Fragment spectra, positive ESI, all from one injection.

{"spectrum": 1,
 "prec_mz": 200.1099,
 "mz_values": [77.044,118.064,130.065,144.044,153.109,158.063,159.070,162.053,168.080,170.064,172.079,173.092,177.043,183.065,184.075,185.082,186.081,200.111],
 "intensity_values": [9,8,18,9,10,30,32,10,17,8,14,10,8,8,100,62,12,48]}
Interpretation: Likely calcium adduct ion: CaC9H20O2+. Observed at 2.8 min.

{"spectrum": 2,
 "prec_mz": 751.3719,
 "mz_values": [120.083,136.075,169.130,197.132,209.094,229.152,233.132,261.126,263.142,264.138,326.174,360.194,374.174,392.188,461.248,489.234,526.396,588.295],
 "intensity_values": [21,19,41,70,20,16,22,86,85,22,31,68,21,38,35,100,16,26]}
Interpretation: [M+H]+ of C38H50N6O10; a weak lead is CC(C)C(NC(=O)C1CCCN1C(=O)C(N)Cc1ccc(O)cc1)C(=O)NC(CCC(=O)O)C(=O)N1CCCC1C(=O)NC(Cc1ccccc1)C(=O)O or something close to it. This scan alone may not settle the call. Observed at 2.8 min.
Peaks: 136.075 C8H10NO+; 197.132 C15H17+; 229.152 C11H21N2O3+; 233.132 C18H17+; 264.138 C18H18NO+; 526.396 C34H48N5+
Ranked candidates for C38H50N6O10 [M+H]+: CC(C)C(NC(=O)C1CCCN1C(=O)C(N)Cc1ccc(O)cc1)C(=O)NC(CCC(=O)O)C(=O)N1CCCC1C(=O)NC(Cc1ccccc1)C(=O)O (0.52); not listed (0.48)

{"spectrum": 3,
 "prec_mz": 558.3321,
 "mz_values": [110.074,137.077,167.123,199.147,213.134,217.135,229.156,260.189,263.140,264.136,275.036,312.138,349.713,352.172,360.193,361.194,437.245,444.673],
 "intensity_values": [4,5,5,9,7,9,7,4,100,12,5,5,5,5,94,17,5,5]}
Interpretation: [M+H]+ of C29H43N5O6; probably CC(C)C(N)C(=O)NC(C(=O)N1CCCC1C(=O)N1CCCC1C(=O)NC(Cc1ccccc1)C(=O)O)C(C)C or a near isomer. This scan alone may not settle the call. Observed at 2.9 min.
Peaks: 199.147 C15H19+; 213.134 C9H17N4O2+; 217.135 C13H17N2O+; 260.189 C14H22N5+; 312.138 C17H18N3O3+; 352.172 C18H26NO6+; 360.193 C19H26N3O4+
Ranked candidates for C29H43N5O6 [M+H]+: CC(C)C(N)C(=O)NC(C(=O)N1CCCC1C(=O)N1CCCC1C(=O)NC(Cc1ccccc1)C(=O)O)C(C)C (0.74); not listed (0.26)

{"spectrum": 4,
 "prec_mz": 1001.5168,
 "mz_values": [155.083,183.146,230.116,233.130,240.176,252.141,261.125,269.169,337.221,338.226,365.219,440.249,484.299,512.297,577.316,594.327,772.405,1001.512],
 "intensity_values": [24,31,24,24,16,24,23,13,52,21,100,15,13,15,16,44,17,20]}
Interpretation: Likely formula C50H68N10O12 ([M+H]+, ion C50H69N10O12+). This scan alone may not settle the call. Observed at 3.0 min.
Peaks: 155.083 C7H11N2O2+; 1001.512 precursor
Ranked candidates for C50H68N10O12 [M+H]+: CCC(C)C(NC(=O)C1CCCN1C(=O)CNC(=O)C1CCCN1C(=O)C(Cc1ccccc1)NC(=O)C1CCCN1C(=O)C(N)Cc1ccc(O)cc1)C(=O)N1CCCC1C(=O)NC(CC(N)=O)C(=O)O (0.31); not listed (0.69)

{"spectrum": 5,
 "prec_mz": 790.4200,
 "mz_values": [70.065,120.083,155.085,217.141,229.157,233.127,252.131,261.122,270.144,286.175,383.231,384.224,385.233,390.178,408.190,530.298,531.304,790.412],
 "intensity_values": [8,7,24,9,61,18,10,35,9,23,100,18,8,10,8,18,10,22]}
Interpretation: Likely formula C41H55N7O9 ([M+H]+, ion C41H56N7O9+). This scan alone may not settle the call. Observed at 3.0 min.
Peaks: 70.065 C4H8N+; 155.085 C12H11+; 790.412 precursor
Ranked candidates for C41H55N7O9 [M+H]+: CCC(C)C(NC(=O)C1CCCN1C(=O)CNC(=O)C1CCCN1C(=O)C(Cc1ccccc1)NC(=O)C1CCCN1C(=O)C(N)Cc1ccc(O)cc1)C(=O)O (0.44); not listed (0.56)

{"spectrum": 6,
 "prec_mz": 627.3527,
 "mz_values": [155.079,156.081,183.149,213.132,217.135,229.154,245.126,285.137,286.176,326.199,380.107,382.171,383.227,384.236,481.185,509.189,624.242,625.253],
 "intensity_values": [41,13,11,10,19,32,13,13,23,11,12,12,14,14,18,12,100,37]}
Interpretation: Tentative composition C32H47N6O7+. This scan alone may not settle the call. Observed at 3.0 min.
Peaks: 183.149 C10H19N2O+; 217.135 C13H17N2O+; 229.154 C11H21N2O3+; 286.176 C13H24N3O4+; 382.171 C16H24N5O6+
Ranked candidates for C32H46N6O7 [M+H]+: Isoleucine, L-prolyl-phenylalanyl-prolylglycyl-prolyl-, CCC(C)C(NC(=O)C1CCCN1C(=O)CNC(=O)C1CCCN1C(=O)C(Cc1ccccc1)NC(=O)C1CCCN1)C(=O)O (0.25); not listed (0.75)

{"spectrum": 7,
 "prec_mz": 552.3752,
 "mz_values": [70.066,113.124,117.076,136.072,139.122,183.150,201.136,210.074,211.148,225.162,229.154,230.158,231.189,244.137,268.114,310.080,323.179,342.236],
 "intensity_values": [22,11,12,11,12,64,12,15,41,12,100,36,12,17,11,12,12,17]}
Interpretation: Tentative composition C28H50N5O6+. Observed at 3.0 min.
Peaks: 70.066 C4H8N+; 136.072 C3H10N3O3+; 139.122 C8H15N2+; 183.150 C10H19N2O+; 211.148 C16H19+; 225.162 C17H21+; 229.154 C11H21N2O3+; 268.114 C20H14N+
Ranked candidates for C28H49N5O6 [M+H]+: CCC(C)C(N)C(=O)N1CCCC1C(=O)NC(C(=O)N1CCCC1C(=O)NC(C(=O)O)C(C)CC)C(C)CC (in silico) (0.15); not listed (0.85)

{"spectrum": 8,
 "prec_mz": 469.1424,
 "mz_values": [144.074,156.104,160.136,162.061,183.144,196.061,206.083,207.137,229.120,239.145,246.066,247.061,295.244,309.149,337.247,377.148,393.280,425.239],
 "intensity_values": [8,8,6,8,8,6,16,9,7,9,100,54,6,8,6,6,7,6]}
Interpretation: [2M+Na]+ of C13H9N3O, probably phenazine-1-carboxamide, NC(=O)c1cccc2nc3ccccc3nc12. Class: Diazanaphthalenes. Another ion of the same compound would help confirm this. Observed at 3.1 min.

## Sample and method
Organism: Pseudomonas aeruginosa
Acquired on: microTOF LC
Preparation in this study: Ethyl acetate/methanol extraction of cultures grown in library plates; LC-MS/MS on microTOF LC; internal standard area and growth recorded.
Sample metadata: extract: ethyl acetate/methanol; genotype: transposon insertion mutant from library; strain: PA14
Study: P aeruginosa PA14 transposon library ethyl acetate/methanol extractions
